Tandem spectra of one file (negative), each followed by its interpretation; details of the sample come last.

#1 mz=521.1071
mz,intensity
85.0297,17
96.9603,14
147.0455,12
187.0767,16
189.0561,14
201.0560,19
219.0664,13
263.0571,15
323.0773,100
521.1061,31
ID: Fragments with one fitting formula: 85.0297 C4H5O2-. Formula: undetermined. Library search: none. Energy setting: 27.5.

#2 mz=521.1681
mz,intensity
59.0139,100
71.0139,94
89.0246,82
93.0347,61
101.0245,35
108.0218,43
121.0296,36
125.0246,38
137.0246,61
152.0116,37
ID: Fragments with one fitting formula: 125.0246 C6H5O3-, 101.0245 C4H5O3-, 93.0347 C6H5O-, 89.0246 C3H5O3-, 71.0139 C3H3O2-, 59.0139 C2H3O2-. Candidate ion formulas, none certain: C25H29O12- (100% of fragment height). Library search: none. Energy setting: 27.5.

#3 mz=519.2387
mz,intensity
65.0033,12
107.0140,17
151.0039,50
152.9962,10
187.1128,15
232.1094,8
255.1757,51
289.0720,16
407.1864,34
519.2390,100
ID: Candidate ion formulas, none certain: C31H35O7- (84% of fragment height). If right, neutral C31H36O7, [M-H]-. Under C31H35O7-: assigned ions: 407.1864 C25H27O5-, 289.0720 C15H13O6-, 255.1757 C18H23O-, 187.1128 C13H15O-, 65.0033 C4HO-. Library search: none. Energy setting: 27.5.

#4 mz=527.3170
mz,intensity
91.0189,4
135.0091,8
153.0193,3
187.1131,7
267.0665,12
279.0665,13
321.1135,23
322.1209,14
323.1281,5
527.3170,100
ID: Ion formula probably C35H43O4-. Confidence 0.52. Energy setting: 27.5.
Peaks:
527.3170 C35H43O4- precursor
322.1209 C20H18O4-•
321.1135 C20H17O4-
279.0665 C17H11O4-
267.0665 C16H11O4-
187.1131 C13H15O-
153.0193 C7H5O4-

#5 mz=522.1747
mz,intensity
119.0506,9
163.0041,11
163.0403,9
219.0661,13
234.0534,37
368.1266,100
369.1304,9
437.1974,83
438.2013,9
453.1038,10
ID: Candidate ion formulas, none certain: C24H32N3O6S2- (92% of fragment height). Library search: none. Energy setting: 27.5.

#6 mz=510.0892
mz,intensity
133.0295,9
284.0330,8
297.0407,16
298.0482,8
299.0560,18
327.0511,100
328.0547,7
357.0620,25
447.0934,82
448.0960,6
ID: Ion formula probably C21H20NO14-. Confidence 0.68. Energy setting: 27.5.
Peaks:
357.0620 C18H13O8-
327.0511 C17H11O7-
299.0560 C16H11O6-
297.0407 C16H9O6-
133.0295 C8H5O2-

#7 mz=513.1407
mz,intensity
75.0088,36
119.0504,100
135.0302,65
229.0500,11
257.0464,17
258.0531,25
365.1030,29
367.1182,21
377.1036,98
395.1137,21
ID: Ion formula probably C26H25O11-. Confidence 0.81. Energy setting: 27.5.
Peaks:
395.1137 C22H19O7-
377.1036 C22H17O6-
365.1030 C21H17O6-
258.0531 C14H10O5-•
257.0464 C14H9O5-
135.0302 C4H7O5-
119.0504 C8H7O-
75.0088 C2H3O3-

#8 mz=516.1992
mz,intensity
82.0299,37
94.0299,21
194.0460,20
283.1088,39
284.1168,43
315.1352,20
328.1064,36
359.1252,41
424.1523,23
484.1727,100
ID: Neutral losses: CH4O to 484.1727. Fragments with one fitting formula: 94.0299 C5H4NO-, 82.0299 C4H4NO-. Candidate ion formulas, none certain: C25H30N3O9- (97% of fragment height). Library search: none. Energy setting: 27.5.

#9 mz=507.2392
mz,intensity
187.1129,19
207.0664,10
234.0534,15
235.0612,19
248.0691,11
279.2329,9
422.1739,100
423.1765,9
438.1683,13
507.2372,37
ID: Ion formula probably C30H35O7-. Confidence 0.60. Energy setting: 27.5.
Peaks:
507.2372 C30H35O7- precursor
438.1683 C25H26O7-•
422.1739 C25H26O6-•
248.0691 C13H12O5-•
235.0612 C12H11O5-
234.0534 C12H10O5-•
207.0664 C11H11O4-
187.1129 C13H15O-

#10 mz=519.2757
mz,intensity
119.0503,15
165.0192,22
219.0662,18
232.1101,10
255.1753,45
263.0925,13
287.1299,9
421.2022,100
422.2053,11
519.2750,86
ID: Ion formula probably C32H39O6-. Confidence 0.82. Energy setting: 27.5.
Peaks:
519.2750 C32H39O6- precursor
421.2022 C26H29O5-
287.1299 C17H19O4-
263.0925 C14H15O5-
255.1753 C18H23O-
232.1101 C14H16O3-•
219.0662 C12H11O4-
165.0192 C8H5O4-
119.0503 C8H7O-

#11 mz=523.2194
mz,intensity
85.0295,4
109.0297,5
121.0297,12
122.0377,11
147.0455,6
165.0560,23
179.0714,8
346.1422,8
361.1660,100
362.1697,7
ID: [M-H]- of C26H36O11; a weak lead is Secoisolariciresinol monoglucoside, COc1cc(CC(CO)C(COC2OC(CO)C(O)C(O)C2O)Cc2ccc(O)c(OC)c2)ccc1O or something close to it. Class: Lignan glycosides. Confidence 0.55. Energy setting: 27.5.
Ranked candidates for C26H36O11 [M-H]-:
Secoisolariciresinol monoglucoside, COc1cc(CC(CO)C(COC2OC(CO)C(O)C(O)C2O)Cc2ccc(O)c(OC)c2)ccc1O (0.55)
other (0.45)
Peaks:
361.1660 C20H25O6-
179.0714 C10H11O3-
165.0560 C9H9O3-
147.0455 C9H7O2-
122.0377 C7H6O2-•
121.0297 C7H5O2-
109.0297 C6H5O2-

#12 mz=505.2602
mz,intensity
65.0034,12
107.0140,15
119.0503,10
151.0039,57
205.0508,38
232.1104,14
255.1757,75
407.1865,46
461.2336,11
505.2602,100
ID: Ion formula probably C31H37O6-. Confidence 0.59. Energy setting: 27.5.
Peaks:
505.2602 C31H37O6- precursor
461.2336 C29H33O5-
407.1865 C25H27O5-
255.1757 C18H23O-
232.1104 C14H16O3-•
205.0508 C11H9O4-
119.0503 C8H7O-
65.0034 C4HO-

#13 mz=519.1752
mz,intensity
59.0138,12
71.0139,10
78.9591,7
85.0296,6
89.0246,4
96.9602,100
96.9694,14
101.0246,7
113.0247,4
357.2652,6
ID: Fragments with one fitting formula: 101.0246 C4H5O3-, 85.0296 C4H5O2-, 71.0139 C3H3O2-, 59.0138 C2H3O2-. Formula: undetermined. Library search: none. Energy setting: 27.5.

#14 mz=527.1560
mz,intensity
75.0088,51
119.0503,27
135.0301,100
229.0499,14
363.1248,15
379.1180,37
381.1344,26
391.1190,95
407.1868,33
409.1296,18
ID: Fragments with one fitting formula: 75.0088 C2H3O3-. Candidate ion formulas, none certain: C19H31N2O13S- (94% of fragment height). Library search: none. Energy setting: 27.5.

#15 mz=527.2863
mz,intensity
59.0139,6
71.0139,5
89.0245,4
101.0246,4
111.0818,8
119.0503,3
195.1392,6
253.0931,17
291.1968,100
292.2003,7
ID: Ion C27H43O10-, likely [M-H]- of C27H44O10; structure open. Confidence 0.86. Energy setting: 27.5.
Peaks:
291.1968 C18H27O3-
253.0931 C9H17O8-
195.1392 C12H19O2-
111.0818 C7H11O-
101.0246 C4H5O3-
71.0139 C3H3O2-
59.0139 C2H3O2-

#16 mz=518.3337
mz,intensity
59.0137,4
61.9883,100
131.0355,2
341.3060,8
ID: Candidate ion formulas, none certain: C26H48NO9- (86% of fragment height). Under C26H48NO9-: assigned ions: 341.3060 C21H41O3-, 59.0137 C2H3O2-. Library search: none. Energy setting: 27.5.

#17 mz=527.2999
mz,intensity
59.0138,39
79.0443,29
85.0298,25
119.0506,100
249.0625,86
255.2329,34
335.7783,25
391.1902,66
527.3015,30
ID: Fragments with one fitting formula: 85.0298 C4H5O2-, 59.0138 C2H3O2-. Formula: undetermined. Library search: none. Energy setting: 27.5.

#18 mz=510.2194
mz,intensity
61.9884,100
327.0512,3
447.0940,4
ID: Candidate ion formulas, none certain: C21H36NO13- (66% of fragment height). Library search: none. Energy setting: 27.5.

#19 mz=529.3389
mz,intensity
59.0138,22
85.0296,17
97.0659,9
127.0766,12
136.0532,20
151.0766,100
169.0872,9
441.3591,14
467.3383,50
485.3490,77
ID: Ion formula probably C28H49O9-. Confidence 0.59. Energy setting: 27.5.
Peaks:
485.3490 C27H49O7-
467.3383 C27H47O6-
441.3591 C26H49O5-
169.0872 C9H13O3-
151.0766 C9H11O2-
136.0532 C8H8O2-•
127.0766 C7H11O2-
97.0659 C6H9O-
85.0296 C4H5O2-
59.0138 C2H3O2-

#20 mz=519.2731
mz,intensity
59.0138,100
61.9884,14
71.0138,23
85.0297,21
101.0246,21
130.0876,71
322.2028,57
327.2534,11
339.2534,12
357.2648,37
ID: Fragments with one fitting formula: 130.0876 C6H12NO2-, 101.0246 C4H5O3-, 85.0297 C4H5O2-, 71.0138 C3H3O2-, 59.0138 C2H3O2-. Formula: undetermined. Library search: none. Energy setting: 27.5.

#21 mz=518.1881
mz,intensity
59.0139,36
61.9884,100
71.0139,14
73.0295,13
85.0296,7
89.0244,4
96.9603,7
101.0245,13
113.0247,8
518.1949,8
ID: Ion formula probably C22H32NO13-. Confidence 0.83. Energy setting: 27.5.
Peaks:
518.1949 C22H32NO13- precursor
113.0247 C5H5O3-
101.0245 C4H5O3-
89.0244 C3H5O3-
85.0296 C4H5O2-
73.0295 C3H5O2-
71.0139 C3H3O2-
59.0139 C2H3O2-

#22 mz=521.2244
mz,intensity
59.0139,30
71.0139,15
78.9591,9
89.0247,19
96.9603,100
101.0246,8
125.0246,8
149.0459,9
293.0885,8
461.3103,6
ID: Fragments with one fitting formula: 149.0459 C5H9O5-, 125.0246 C6H5O3-, 101.0246 C4H5O3-, 89.0247 C3H5O3-, 71.0139 C3H3O2-, 59.0139 C2H3O2-. Formula: undetermined. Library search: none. Energy setting: 27.5.

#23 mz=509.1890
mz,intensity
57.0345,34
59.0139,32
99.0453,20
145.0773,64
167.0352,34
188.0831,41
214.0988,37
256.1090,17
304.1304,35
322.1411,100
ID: Ion C22H29N4O10-, likely [M-H]- of C22H30N4O10; structure open. Confidence 0.77. Energy setting: 27.5.
Peaks:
322.1411 C15H20N3O5-
304.1304 C15H18N3O4-
256.1090 C14H14N3O2-
214.0988 C12H12N3O-
188.0831 C10H10N3O-
167.0352 C8H7O4-
145.0773 C9H9N2-
99.0453 C5H7O2-
59.0139 C2H3O2-
57.0345 C3H5O-

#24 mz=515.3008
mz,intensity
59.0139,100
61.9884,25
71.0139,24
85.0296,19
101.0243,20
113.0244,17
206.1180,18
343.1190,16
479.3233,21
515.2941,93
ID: Fragments with one fitting formula: 113.0244 C5H5O3-, 101.0243 C4H5O3-, 85.0296 C4H5O2-, 71.0139 C3H3O2-, 59.0139 C2H3O2-. Formula: undetermined. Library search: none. Energy setting: 27.5.

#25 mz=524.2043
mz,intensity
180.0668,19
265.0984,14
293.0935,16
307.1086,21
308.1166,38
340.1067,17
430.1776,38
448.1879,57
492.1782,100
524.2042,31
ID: Neutral losses: CH4O to 492.1782. Candidate ion formulas, none certain: C27H30N3O8- (97% of fragment height). If right, neutral C27H31N3O8, [M-H]-. Under C27H30N3O8-: fragments: 492.1782 C26H26N3O7-, 448.1879 C25H26N3O5-, 430.1776 C25H24N3O4-, 307.1086 C18H15N2O3-, 293.0935 C17H13N2O3-, 265.0984 C16H13N2O2-, 180.0668 C9H10NO3-. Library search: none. Energy setting: 27.5.

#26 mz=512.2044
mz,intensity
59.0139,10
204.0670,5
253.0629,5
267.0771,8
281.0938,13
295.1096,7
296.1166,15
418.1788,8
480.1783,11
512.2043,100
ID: Neutral losses: CH4O to 480.1783. Fragments with one fitting formula: 59.0139 C2H3O2-. Formula: undetermined. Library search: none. Energy setting: 27.5.

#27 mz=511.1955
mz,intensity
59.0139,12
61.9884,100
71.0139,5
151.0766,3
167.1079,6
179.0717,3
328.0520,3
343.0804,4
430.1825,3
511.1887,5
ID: Fragments with one fitting formula: 167.1079 C10H15O2-, 59.0139 C2H3O2-. Formula: undetermined. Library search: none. Energy setting: 27.5.

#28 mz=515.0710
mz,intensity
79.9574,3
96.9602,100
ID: Reads as inorganic or metal-containing ion. Confidence 0.65. Energy setting: 27.5.

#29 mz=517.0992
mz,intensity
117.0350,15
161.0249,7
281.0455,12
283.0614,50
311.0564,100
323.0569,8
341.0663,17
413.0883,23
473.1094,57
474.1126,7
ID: [M-H]- of C24H22O13; best candidate, uncertain: O=C(O)CC(=O)OCC1OC(c2c(O)cc(O)c3c(=O)cc(-c4ccc(O)cc4)oc23)C(O)C(O)C1O. Class: Flavonoids. Confidence 0.60. Energy setting: 27.5.
Ranked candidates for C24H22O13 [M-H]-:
O=C(O)CC(=O)OCC1OC(c2c(O)cc(O)c3c(=O)cc(-c4ccc(O)cc4)oc23)C(O)C(O)C1O (0.60)
other (0.40)
Peaks:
473.1094 C23H21O11-
413.0883 C21H17O9-
341.0663 C18H13O7-
323.0569 C18H11O6-
311.0564 C17H11O6-
283.0614 C16H11O5-
281.0455 C16H9O5-
161.0249 C9H5O3-
117.0350 C8H5O-

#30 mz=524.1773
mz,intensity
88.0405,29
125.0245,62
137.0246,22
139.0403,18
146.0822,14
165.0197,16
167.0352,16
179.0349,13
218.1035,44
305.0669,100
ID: Candidate ion formulas, none certain: C24H30NO12- (97% of fragment height). If right, neutral C24H31NO12, [M-H]-. Under C24H30NO12-: fragments: 305.0669 C15H13O7-, 218.1035 C9H16NO5-, 179.0349 C9H7O4-, 167.0352 C8H7O4-, 165.0197 C8H5O4-, 146.0822 C6H12NO3-, 139.0403 C7H7O3-, 137.0246 C7H5O3-, 125.0245 C6H5O3-, 88.0405 C3H6NO2-. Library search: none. Energy setting: 27.5.

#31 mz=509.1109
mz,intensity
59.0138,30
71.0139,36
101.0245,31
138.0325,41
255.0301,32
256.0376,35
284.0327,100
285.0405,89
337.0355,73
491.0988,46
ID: Candidate ion formulas, none certain: C26H21O11- (100% of fragment height); C27H17N4O7- (94% of fragment height). If right, neutral C26H22O11, [M-H]-. Under C26H21O11-: assigned ions: 491.0988 C26H19O10-, 285.0405 C15H9O6-, 101.0245 C4H5O3-, 71.0139 C3H3O2-, 59.0138 C2H3O2-. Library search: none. Energy setting: 27.5.

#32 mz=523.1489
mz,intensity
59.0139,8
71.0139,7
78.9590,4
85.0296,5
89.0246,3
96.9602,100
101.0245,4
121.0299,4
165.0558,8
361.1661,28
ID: Fragments with one fitting formula: 71.0139 C3H3O2-, 59.0139 C2H3O2-. Formula: undetermined. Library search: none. Energy setting: 27.5.

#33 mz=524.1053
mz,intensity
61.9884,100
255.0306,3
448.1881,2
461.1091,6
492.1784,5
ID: Candidate ion formulas, none certain: C26H23ClN3O5S- (79% of fragment height). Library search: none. Energy setting: 27.5.

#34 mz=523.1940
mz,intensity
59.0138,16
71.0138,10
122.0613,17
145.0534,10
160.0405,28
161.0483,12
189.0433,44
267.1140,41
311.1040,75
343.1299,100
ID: Neutral losses: C6H12O6 to 343.1299. Candidate ion formulas, none certain: C24H31N2O11- (89% of fragment height). If right, neutral C24H32N2O11, [M-H]-. Under C24H31N2O11-: peaks explained: 343.1299 C18H19N2O5-, 311.1040 C17H15N2O4-, 267.1140 C16H15N2O2-, 160.0405 C9H6NO2-, 122.0613 C7H8NO-, 71.0138 C3H3O2-, 59.0138 C2H3O2-. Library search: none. Energy setting: 27.5.

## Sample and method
Organism listed for the study: Rhynchosia volubilis
Mass spectrometer: Q Exactive
Title: Reference metabolome of Rhynchosia volubilis, several tissues, redundant spectra removed
